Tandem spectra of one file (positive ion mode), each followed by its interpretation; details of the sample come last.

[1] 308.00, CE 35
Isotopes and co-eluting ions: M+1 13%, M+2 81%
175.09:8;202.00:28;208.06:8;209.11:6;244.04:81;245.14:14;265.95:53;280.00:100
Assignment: Reads as inorganic or metal-containing ion. This scan alone may not settle the call. It comes off at 202 s.

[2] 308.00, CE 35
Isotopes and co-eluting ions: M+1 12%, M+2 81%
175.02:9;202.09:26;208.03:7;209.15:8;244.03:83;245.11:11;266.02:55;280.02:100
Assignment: Reads as inorganic or metal-containing ion. This scan alone may not settle the call. It comes off at 207 s.

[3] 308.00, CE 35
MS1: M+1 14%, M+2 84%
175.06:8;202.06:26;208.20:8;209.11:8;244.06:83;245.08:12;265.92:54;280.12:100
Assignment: Reads as inorganic or metal-containing ion. This scan alone may not settle the call. It comes off at 205 s.

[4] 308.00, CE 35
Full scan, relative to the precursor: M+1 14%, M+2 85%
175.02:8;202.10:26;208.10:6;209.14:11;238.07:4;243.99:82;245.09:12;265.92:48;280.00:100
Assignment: Reads as inorganic or metal-containing ion. This scan alone may not settle the call. It comes off at 195 s.

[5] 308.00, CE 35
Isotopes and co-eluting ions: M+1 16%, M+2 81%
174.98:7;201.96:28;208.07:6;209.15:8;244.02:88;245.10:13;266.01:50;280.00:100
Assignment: Reads as inorganic or metal-containing ion. This scan alone may not settle the call. It comes off at 197 s.

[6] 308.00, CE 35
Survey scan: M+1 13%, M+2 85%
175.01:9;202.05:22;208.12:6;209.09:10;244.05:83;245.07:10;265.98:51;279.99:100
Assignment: Reads as metal adduct ion. It comes off at 185 s.

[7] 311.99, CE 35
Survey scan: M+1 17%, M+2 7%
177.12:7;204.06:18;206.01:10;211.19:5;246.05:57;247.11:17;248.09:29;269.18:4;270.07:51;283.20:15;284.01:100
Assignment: Reads as inorganic or metal-containing ion. This scan alone may not settle the call. It comes off at 205 s.

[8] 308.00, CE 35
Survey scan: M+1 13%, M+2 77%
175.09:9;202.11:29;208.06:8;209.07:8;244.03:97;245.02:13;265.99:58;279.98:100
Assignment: Reads as inorganic or metal-containing ion. This scan alone may not settle the call. It comes off at 200 s.

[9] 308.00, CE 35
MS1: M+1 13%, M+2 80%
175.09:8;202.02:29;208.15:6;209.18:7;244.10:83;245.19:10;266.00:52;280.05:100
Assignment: Reads as inorganic or metal-containing ion. This scan alone may not settle the call. It comes off at 188 s.

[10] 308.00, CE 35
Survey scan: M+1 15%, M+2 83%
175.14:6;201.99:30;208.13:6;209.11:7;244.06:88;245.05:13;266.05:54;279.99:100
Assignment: Reads as inorganic or metal-containing ion. This scan alone may not settle the call. It comes off at 191 s.

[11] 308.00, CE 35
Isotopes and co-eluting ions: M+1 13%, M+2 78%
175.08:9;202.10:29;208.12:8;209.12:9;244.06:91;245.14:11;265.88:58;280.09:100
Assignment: Reads as inorganic or metal-containing ion. This scan alone may not settle the call. It comes off at 181 s.

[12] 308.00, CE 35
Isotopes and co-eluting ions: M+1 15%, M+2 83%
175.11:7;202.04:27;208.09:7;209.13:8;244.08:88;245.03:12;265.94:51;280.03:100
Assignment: Reads as inorganic or metal-containing ion. This scan alone may not settle the call. It comes off at 193 s.

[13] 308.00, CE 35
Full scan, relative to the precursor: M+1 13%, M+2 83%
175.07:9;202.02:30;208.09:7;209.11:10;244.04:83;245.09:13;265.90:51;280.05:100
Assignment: Reads as inorganic or metal-containing ion. This scan alone may not settle the call. It comes off at 186 s.

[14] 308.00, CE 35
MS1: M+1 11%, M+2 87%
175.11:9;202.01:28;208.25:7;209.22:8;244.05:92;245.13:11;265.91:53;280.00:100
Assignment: Reads as inorganic or metal-containing ion. This scan alone may not settle the call. It comes off at 183 s.

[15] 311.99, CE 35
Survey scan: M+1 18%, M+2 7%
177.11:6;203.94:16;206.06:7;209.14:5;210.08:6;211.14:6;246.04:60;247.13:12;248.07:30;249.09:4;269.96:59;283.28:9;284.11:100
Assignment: Reads as inorganic or metal-containing ion. This scan alone may not settle the call. It comes off at 207 s.

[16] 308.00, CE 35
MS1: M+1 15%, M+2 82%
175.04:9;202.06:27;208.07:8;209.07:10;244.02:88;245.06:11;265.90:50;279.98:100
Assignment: Reads as inorganic or metal-containing ion. This scan alone may not settle the call. It comes off at 198 s.

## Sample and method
Source given for the study: Brassica oleracea var. capitata
Instrument: LTQ-FT (Thermo Fisher Scientific)
Sample metadata: organism: Brassica oleracea var. capitata; cultivar: Satsukiou; tissue: leaf
Dataset: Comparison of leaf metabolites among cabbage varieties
